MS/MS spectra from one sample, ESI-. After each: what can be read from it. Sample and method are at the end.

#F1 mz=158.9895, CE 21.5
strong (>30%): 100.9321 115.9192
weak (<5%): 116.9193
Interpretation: Likely inorganic or metal-containing ion. The spectrum may be mixed. Retention time: 14.9 min.

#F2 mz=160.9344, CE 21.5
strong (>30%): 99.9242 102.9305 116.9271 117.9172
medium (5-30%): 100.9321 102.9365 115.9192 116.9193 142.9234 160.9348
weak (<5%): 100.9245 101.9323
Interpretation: Likely inorganic or metal-containing ion. The spectrum may be mixed. Retention time: 14.9 min.

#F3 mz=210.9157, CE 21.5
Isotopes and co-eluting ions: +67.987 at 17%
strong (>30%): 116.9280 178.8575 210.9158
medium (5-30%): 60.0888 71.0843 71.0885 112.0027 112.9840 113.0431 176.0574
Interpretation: Likely inorganic or metal-containing ion. Retention time: 14.9 min.

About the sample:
Sample origin: Solanum lycopersicum
Mass spectrometer: Thermo Q Exactive Plus Orbitrap
Strain: Moneymaker
Extract: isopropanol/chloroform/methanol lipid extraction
Treatment: control (no waterlogging)
Method: C30 reversed phase, negative mode
Material: roots
This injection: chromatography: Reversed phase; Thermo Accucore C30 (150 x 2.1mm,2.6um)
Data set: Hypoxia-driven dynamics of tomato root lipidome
